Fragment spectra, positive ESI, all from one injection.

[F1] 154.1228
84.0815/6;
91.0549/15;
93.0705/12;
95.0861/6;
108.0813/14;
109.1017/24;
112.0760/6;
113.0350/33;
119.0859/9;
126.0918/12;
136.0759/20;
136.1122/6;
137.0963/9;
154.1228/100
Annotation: Composition C9H16NO+; not identified further. Estimated probability 1.00. RT 149 s.
Peaks:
- 154.1228: C9H16NO+ precursor
- 137.0963: C9H13O+ (NH3 lost)
- 136.1122: C9H14N+ (H2O lost)
- 126.0918: C7H12NO+ (C2H4 lost)
- 119.0859: C9H11+ (H2O + NH3 lost)
- 112.0760: C6H10NO+ (C3H6 lost)
- 109.1017: C8H13+ (CH3NO lost)
- 108.0813: C7H10N+ (C2H6O lost)
- 95.0861: C7H11+ (C2H5NO lost)
- 93.0705: C7H9+ (C2H7NO lost)
- 91.0549: C7H7+ (C2H9NO lost)
- 84.0815: C5H10N+ (C4H6O lost)
Ranked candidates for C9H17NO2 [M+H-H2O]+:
- gabapentin, NCC1(CC(=O)O)CCCCC1, p=0.18
- 2-aminonon-5-enoic acid, CCCC=CCCC(N)C(=O)O, p=0.03
- other, p=0.79

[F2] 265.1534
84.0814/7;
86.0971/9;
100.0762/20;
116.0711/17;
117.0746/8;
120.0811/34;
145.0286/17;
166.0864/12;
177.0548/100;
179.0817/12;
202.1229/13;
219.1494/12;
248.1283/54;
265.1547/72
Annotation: [M+H]+ of C14H20N2O3; best candidate, uncertain: 2-(5-aminopentanoylamino)-3-phenylpropanoic acid, NCCCCC(=O)NC(Cc1ccccc1)C(=O)O. Estimated probability 0.52. RT 168 s.
Peaks:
- 265.1547: C14H21N2O3+ precursor
- 248.1283: C14H18NO3+ (NH3 lost)
- 219.1494: C13H19N2O+ (CH2O2 lost)
- 202.1229: C13H16NO+ (CH5NO2 lost)
- 179.0817: C9H11N2O2+ (C5H10O lost)
- 177.0548: C10H9O3+ (C4H12N2 lost)
- 166.0864: C9H12NO2+ (C5H9NO lost)
- 145.0286: C9H5O2+
- 120.0811: C8H10N+
- 116.0711: C5H10NO2+
- 100.0762: C5H10NO+
- 86.0971: C5H12N+
- 84.0814: C5H10N+
Ranked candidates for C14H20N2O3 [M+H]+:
- 2-(5-aminopentanoylamino)-3-phenylpropanoic acid, NCCCCC(=O)NC(Cc1ccccc1)C(=O)O, p=0.52
- other, p=0.48

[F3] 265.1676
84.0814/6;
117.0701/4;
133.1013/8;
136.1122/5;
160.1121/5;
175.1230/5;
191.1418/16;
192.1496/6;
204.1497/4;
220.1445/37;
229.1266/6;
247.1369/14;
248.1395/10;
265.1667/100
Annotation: C13H21N4O2+; most likely C13H20N4O2 as [M+H]+. No structure assigned. Estimated probability 0.88. RT 60 s.
Peaks:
- 265.1667: C13H21N4O2+ precursor
- 248.1395: C13H18N3O2+ (NH3 lost)
- 220.1445: C12H18N3O+ (CH3NO lost)
- 204.1497: C12H18N3+ (CH3NO2 lost)
- 192.1496: C11H18N3+ (C2H3NO2 lost)
- 191.1418: C11H17N3+•
- 175.1230: C11H15N2+ (C2H6N2O2 lost)
- 160.1121: C11H14N+
- 136.1122: C9H14N+
- 133.1013: C10H13+
- 117.0701: C9H9+
- 84.0814: C5H10N+

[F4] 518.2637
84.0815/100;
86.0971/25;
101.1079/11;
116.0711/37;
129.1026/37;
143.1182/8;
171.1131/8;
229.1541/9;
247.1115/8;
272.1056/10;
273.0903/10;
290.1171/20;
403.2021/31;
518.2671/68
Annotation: Low-mass fragments fit 171.1131 C8H15N2O2+, 143.1182 C7H15N2O+, 129.1026 C6H13N2O+, 116.0711 C5H10NO2+, 101.1079 C5H13N2+, 86.0971 C5H12N+, 84.0815 C5H10N+. Possible markers: 86.0971 (leucine or isoleucine immonium), 84.0815 (lysine or pipecolate immonium). No confident formula. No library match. RT 168 s.

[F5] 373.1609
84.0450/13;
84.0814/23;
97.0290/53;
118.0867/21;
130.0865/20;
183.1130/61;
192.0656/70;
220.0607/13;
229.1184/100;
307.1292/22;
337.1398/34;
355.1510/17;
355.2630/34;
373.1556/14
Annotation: Ion formula probably C16H25N2O8+. Estimated probability 0.80. RT 68 s.
Peaks:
- 355.1510: C16H23N2O7+ (H2O lost)
- 337.1398: C16H21N2O6+ (2 H2O lost)
- 307.1292: C15H19N2O5+ (CH6O3 lost)
- 229.1184: C10H17N2O4+
- 192.0656: C10H10NO3+
- 183.1130: C9H15N2O2+
- 130.0865: C6H12NO2+
- 118.0867: C5H12NO2+
- 97.0290: C5H5O2+
- 84.0814: C5H10N+
- 84.0450: C4H6NO+

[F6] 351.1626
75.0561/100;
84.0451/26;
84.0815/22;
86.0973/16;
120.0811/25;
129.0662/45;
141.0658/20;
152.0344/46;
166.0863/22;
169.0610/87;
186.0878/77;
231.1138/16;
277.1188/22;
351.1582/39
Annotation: Low-mass fragments fit 169.0610 C7H9N2O3+, 141.0658 C6H9N2O2+, 129.0662 C5H9N2O2+, 120.0811 C8H10N+, 86.0973 C5H12N+, 84.0815 C5H10N+, 84.0451 C4H6NO+, 75.0561 C2H7N2O+. Possible markers: 120.0811 (phenylalanine immonium), 86.0973 (leucine or isoleucine immonium), 84.0815 (lysine or pipecolate immonium). No confident formula. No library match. RT 129 s.

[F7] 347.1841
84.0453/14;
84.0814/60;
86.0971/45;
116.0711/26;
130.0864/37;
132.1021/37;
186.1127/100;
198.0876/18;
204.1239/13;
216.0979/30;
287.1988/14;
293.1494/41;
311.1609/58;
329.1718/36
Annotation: Low-mass fragments fit 132.1021 C6H14NO2+, 130.0864 C6H12NO2+, 116.0711 C5H10NO2+, 86.0971 C5H12N+, 84.0814 C5H10N+, 84.0453 C4H6NO+. Possible markers: 86.0971 (leucine or isoleucine immonium), 84.0814 (lysine or pipecolate immonium). No confident formula. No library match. RT 108 s.

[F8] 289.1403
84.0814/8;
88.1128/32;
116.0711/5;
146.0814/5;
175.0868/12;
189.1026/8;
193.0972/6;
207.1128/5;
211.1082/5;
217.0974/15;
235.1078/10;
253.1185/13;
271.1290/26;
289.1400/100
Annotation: C12H21N2O6+; most likely C12H20N2O6 as [M+H]+. No structure assigned. Estimated probability 0.90. RT 30 s.
Peaks:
- 289.1400: C12H21N2O6+ precursor
- 271.1290: C12H19N2O5+ (H2O lost)
- 253.1185: C12H17N2O4+ (2 H2O lost)
- 235.1078: C12H15N2O3+ (3 H2O lost)
- 217.0974: C12H13N2O2+ (H8O4 lost)
- 211.1082: C10H15N2O3+ (C2H6O3 lost)
- 207.1128: C11H15N2O2+ (CH6O4 lost)
- 193.0972: C10H13N2O2+ (C2H8O4 lost)
- 189.1026: C11H13N2O+
- 175.0868: C10H11N2O+
- 146.0814: C6H12NO3+
- 116.0711: C5H10NO2+
- 88.1128: C5H14N+
- 84.0814: C5H10N+
Ranked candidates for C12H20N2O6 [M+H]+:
- 4-[6-(2,3,4-trihydroxybutyl)pyrazin-2-yl]butane-1,2,3-triol, OCC(O)C(O)Cc1cncc(CC(O)C(O)CO)n1, p=0.07
- 4-[5-(2,3,4-trihydroxybutyl)pyrazin-2-yl]butane-1,2,3-triol, OCC(O)C(O)Cc1cnc(CC(O)C(O)CO)cn1 (in silico), p=0.05
- other, p=0.88

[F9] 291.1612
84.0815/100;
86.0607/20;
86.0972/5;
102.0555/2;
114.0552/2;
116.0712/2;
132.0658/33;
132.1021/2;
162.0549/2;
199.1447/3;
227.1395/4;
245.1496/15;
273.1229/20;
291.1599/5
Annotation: Low-mass fragments fit 86.0972 C5H12N+, 86.0607 C4H8NO+, 84.0815 C5H10N+. Possible markers: 84.0815 (lysine or pipecolate immonium). No confident formula. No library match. RT 110 s.

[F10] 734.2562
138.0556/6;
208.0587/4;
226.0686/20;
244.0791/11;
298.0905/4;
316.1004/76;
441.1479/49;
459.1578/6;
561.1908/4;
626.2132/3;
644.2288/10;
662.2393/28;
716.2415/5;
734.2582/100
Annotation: Ion formula probably C28H45N3NaO18+. This ion alone may not settle the call. Estimated probability 0.78. RT 157 s.
Peaks:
- 734.2582: C28H45N3NaO18+ precursor
- 561.1908: C21H34N2NaO14+
- 459.1578: C17H28N2NaO11+
- 298.0905: C11H17NNaO7+
- 226.0686: C8H13NNaO5+
- 208.0587: C8H11NNaO4+
- 138.0556: C7H8NO2+

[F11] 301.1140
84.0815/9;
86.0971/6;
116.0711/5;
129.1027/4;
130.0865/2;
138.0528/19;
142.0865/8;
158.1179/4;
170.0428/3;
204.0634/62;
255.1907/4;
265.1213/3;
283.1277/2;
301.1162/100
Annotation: C14H18N2NaO4+; most likely C14H18N2O4 as [M+Na]+. No structure assigned. Class: Carboxylic acids and derivatives. Estimated probability 0.81. RT 115 s.
Peaks:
- 301.1162: C14H18N2NaO4+ precursor
- 204.0634: C9H11NNaO3+ (C5H7NO lost)
- 170.0428: C5H9NNaO4+
- 158.1179: C8H16NO2+
- 142.0865: C7H12NO2+
- 138.0528: C5H9NNaO2+
- 129.1027: C6H13N2O+
- 116.0711: C5H10NO2+
- 86.0971: C5H12N+
- 84.0815: C5H10N+
Ranked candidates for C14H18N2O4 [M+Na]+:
- prolyltyrosine, O=C(O)C(Cc1ccc(O)cc1)NC(=O)C1CCCN1, p=0.33
- tyrosyl-proline, NC(Cc1ccc(O)cc1)C(=O)N1CCCC1C(=O)O, p=0.03
- other, p=0.64

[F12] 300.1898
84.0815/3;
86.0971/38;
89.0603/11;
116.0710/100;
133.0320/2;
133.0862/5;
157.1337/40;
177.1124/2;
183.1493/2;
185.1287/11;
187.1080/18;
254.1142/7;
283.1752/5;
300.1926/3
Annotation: Low-mass fragments fit 133.0862 C6H13O3+, 116.0710 C5H10NO2+, 89.0603 C4H9O2+, 86.0971 C5H12N+. Possible markers: 86.0971 (leucine or isoleucine immonium). No confident formula. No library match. RT 170 s.

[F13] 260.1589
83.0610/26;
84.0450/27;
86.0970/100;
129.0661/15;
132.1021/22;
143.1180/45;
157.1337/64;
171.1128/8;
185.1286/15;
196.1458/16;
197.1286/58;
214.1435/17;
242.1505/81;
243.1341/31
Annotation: Low-mass fragments fit 132.1021 C6H14NO2+, 129.0661 C5H9N2O2+, 86.0970 C5H12N+. Possible markers: 86.0970 (leucine or isoleucine immonium). No confident formula. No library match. RT 41 s.

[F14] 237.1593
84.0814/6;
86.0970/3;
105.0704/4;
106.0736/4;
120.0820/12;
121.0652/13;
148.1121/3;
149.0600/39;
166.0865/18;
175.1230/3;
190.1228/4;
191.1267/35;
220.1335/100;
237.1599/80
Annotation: C13H21N2O2+; most likely C13H20N2O2 as [M+H]+. No structure assigned. Estimated probability 0.82. RT 122 s.
Peaks:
- 237.1599: C13H21N2O2+ precursor
- 220.1335: C13H18NO2+ (NH3 lost)
- 166.0865: C9H12NO2+ (C4H9N lost)
- 149.0600: C9H9O2+ (C4H12N2 lost)
- 121.0652: C8H9O+
- 120.0820: C8H10N+
- 84.0814: C5H10N+
Ranked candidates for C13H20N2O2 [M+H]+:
- N-(4-aminobutyl)-3-(2-hydroxyphenyl)propanamide, NCCCCNC(=O)CCc1ccccc1O, p=0.31
- N-(4-aminobutyl)-3-(4-hydroxyphenyl)propanimidic acid, NCCCCNC(=O)CCc1ccc(O)cc1, p=0.09
- other, p=0.60

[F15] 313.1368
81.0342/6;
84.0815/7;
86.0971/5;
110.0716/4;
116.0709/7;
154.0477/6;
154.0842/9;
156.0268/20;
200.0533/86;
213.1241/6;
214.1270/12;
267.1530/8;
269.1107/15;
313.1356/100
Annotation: Low-mass fragments fit 116.0709 C5H10NO2+, 110.0716 C5H8N3+, 86.0971 C5H12N+, 84.0815 C5H10N+, 81.0342 C5H5O+. No confident formula. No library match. RT 91 s.

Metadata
Organism: Mus musculus
Instrument: Q Exactive
Preparation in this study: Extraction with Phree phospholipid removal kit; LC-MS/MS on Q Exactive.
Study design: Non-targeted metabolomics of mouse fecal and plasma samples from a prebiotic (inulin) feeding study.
Run details: material: feces; treatment: inulin prebiotic; extract: Phree phospholipid removal kit
Data set: Plasma and Fecal Samples
MassIVE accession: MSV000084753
